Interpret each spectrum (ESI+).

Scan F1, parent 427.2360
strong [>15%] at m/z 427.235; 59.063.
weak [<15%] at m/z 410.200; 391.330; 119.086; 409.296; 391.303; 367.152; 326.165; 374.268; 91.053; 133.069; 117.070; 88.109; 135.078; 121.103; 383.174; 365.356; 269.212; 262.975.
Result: Fragments with one fitting formula: 119.086 C9H11+, 117.070 C9H9+. Observed at 1.1 min.

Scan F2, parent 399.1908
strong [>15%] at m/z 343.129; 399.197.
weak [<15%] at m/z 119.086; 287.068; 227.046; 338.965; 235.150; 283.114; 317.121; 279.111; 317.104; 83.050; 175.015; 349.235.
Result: Neutral losses: C4H8 to 343.129. Fragments with one fitting formula: 119.086 C9H11+. Observed at 0.9 min.

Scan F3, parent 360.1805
strong [>15%] at m/z 163.075 [C10H11O2+]; 343.155 [C20H23O5+ (loss of NH3)]; 105.034 [C7H5O+].
weak [<15%] at m/z 360.180 [precursor].
Result: Tentatively Di(propylene glycol) dibenzoate, CC(COCC(C)OC(=O)c1ccccc1)OC(=O)c1ccccc1 or a related isomer (C20H22O5, [M+NH4]+). Confidence 0.58. Observed at 1.0 min.
Possible structures for C20H22O5 [M+NH4]+ (probability): Di(propylene glycol) dibenzoate, CC(COCC(C)OC(=O)c1ccccc1)OC(=O)c1ccccc1: 40%; 3-(3-benzoyloxypropoxy)propyl benzoate, O=C(OCCCOCCCOC(=O)c1ccccc1)c1ccccc1: 8%; 2-(2-benzoyloxypropoxy)propyl benzoate, CC(COC(=O)c1ccccc1)OCC(C)OC(=O)c1ccccc1: 4%; 2-(1-benzoyloxypropan-2-yloxy)propyl benzoate, CC(COC(=O)c1ccccc1)OC(C)COC(=O)c1ccccc1: 3%; not listed: 45%

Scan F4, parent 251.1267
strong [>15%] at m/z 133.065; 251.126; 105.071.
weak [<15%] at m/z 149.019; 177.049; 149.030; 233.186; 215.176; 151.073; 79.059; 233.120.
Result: Formula candidates: C14H19O4+ 0.15. Observed at 0.9 min.

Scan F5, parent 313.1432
strong [>15%] at m/z 149.023 [C8H5O3+]; 91.055 [C7H7+]; 313.143 [precursor]; 205.086 [C12H13O3+].
weak [<15%] at m/z 239.069.
Result: [M+H]+ of C19H20O4; probably Benzyl butyl phthalate, CCCCOC(=O)c1ccccc1C(=O)OCc1ccccc1 or a near isomer. Confidence 0.81. Observed at 1.0 min.
Possible structures for C19H20O4 [M+H]+ (probability): Benzyl butyl phthalate, CCCCOC(=O)c1ccccc1C(=O)OCc1ccccc1: 48%; not listed: 52%

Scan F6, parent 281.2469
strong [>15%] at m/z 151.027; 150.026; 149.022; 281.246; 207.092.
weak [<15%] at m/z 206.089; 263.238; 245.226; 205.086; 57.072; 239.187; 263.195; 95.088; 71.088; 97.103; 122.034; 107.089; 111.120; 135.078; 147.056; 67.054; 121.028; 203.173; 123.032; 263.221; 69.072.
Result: Best ion formula, uncertain: C18H33O2+. This ion alone may not settle the call. Much of the strong signal is not assigned to this ion. Observed at 1.1 min.

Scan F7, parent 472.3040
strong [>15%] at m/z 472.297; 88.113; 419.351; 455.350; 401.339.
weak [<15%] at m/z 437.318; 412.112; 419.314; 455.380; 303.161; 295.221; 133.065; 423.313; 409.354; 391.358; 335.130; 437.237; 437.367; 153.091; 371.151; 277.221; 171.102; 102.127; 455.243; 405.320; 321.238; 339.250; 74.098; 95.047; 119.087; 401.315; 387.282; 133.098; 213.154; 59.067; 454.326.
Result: Fragments with one fitting formula: 171.102 C9H15O3+, 102.127 C6H16N+. Observed at 1.0 min.

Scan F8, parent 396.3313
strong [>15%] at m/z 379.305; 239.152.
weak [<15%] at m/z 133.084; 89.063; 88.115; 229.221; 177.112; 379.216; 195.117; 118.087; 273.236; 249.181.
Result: Neutral losses: NH3 to 379.305. Observed at 1.2 min.

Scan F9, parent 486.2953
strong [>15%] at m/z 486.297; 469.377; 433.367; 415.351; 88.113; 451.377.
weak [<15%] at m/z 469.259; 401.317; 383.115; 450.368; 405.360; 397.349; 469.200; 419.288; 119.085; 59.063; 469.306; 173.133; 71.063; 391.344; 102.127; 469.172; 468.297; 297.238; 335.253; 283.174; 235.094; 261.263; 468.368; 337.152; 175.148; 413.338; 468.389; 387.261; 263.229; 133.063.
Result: Fragments with one fitting formula: 173.133 C13H17+, 119.085 C9H11+, 102.127 C6H16N+, 88.113 C5H14N+. Observed at 1.0 min.

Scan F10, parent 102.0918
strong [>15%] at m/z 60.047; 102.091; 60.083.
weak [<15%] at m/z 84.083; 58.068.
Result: Best ion formula, uncertain: C5H12NO+. Observed at 1.1 min.

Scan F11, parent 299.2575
strong [>15%] at m/z 281.247 [C18H33O2+ (loss of H2O)]; 299.256 [precursor]; 186.998.
weak [<15%] at m/z 263.240; 130.938; 239.131; 235.169; 282.153; 267.195; 245.227 [C18H29+ (loss of 3 H2O)]; 69.073; 96.952; 253.254 [C17H33O+ (loss of CH2O2)]; 189.163; 249.182; 161.134; 243.055; 83.086 [C6H11+]; 282.262; 133.097; 163.160; 193.156; 185.148; 111.118; 281.157; 123.116; 175.148; 97.103; 235.238; 239.142; 156.108; 243.076; 165.165; 95.084; 99.084; 149.130.
Result: Ion formula C18H35O3+; adduct and structure open. This scan alone may not settle the call. Confidence 0.94. Observed at 1.0 min.
Possible structures for C18H34O3 [M+H]+ (probability): FA 18:1+1O, CCCCCCCCC1OC1CCCCCCCC(=O)O: 23%; 10-Oxooctadecanoic acid, CCCCCCCCC(=O)CCCCCCCCC(=O)O: 6%; 12-Oxooctadecanoic acid, CCCCCCC(=O)CCCCCCCCCCC(=O)O: 6%; not listed: 65%

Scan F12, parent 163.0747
strong [>15%] at m/z 105.033 [C7H5O+ (loss of C3H6O)]; 163.076 [precursor]; 77.040.
weak [<15%] at m/z 51.027; 50.018.
Result: Best ion formula, uncertain: C10H11O2+. This scan alone may not settle the call. Confidence 0.77. Observed at 0.9 min.
Possible structures for C10H10O2 [M+H]+ (probability): [6-(2-methoxyethenyl)cyclohexa-2,4-dien-1-ylidene]methanone, COC=CC1C=CC=CC1=C=O: 10%; 1-(7-methoxycyclohepta-1,3,4,6-tetraen-1-yl)ethanone, COC1=CC=C=CC=C1C(C)=O: 9%; Benzoylacetone, CC(=O)CC(=O)c1ccccc1: 7%; cyclopropyl benzoate, O=C(OC1CC1)c1ccccc1: 3%; not listed: 71%

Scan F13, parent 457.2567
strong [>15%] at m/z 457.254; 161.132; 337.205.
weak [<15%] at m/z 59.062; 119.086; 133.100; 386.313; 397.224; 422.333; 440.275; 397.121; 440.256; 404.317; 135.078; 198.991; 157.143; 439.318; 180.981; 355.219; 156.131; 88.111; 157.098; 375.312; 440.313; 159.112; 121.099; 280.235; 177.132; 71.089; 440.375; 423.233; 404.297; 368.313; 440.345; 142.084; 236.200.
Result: Fragments with one fitting formula: 161.132 C12H17+, 119.086 C9H11+. Observed at 1.0 min.

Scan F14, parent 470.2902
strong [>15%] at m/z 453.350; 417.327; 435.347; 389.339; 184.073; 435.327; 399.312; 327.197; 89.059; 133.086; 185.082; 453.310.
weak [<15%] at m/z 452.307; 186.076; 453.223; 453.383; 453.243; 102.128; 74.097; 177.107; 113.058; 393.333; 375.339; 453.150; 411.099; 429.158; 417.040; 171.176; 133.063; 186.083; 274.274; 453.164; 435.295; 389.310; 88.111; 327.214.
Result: Fragments with one fitting formula: 102.128 C6H16N+, 74.097 C4H12N+. Observed at 1.0 min.

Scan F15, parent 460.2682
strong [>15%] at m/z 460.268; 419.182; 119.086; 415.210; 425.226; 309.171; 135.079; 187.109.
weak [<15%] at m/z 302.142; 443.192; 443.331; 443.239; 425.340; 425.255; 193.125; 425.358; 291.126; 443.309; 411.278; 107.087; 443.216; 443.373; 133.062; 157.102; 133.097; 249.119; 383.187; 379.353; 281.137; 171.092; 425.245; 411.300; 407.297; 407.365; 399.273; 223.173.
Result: Neutral losses: C2H7N to 415.210. Fragments with one fitting formula: 171.092 C11H11N2+, 157.102 C12H13+, 133.097 C5H13N2O2+, 119.086 C9H11+. Observed at 1.1 min.

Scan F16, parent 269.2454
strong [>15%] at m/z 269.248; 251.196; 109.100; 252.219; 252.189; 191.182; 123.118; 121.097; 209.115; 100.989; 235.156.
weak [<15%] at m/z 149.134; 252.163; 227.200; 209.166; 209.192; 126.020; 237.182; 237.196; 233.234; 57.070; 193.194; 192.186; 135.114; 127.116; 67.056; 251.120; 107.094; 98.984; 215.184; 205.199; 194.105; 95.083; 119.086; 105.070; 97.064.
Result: Neutral losses: NH3 to 252.219. Fragments with one fitting formula: 109.100 C8H13+, 57.070 C4H9+. Observed at 1.1 min.

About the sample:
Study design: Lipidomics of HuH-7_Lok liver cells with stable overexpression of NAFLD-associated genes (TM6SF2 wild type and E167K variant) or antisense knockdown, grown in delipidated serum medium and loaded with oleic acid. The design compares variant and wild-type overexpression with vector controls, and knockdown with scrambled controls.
Run type: pooled QC
Method: positive mode QTOF
Title: Metabolomics Workbench ST000680 - GNPS - Functional genomics study on Non Alcoholic fatty liver disease (NAFLD) - part III
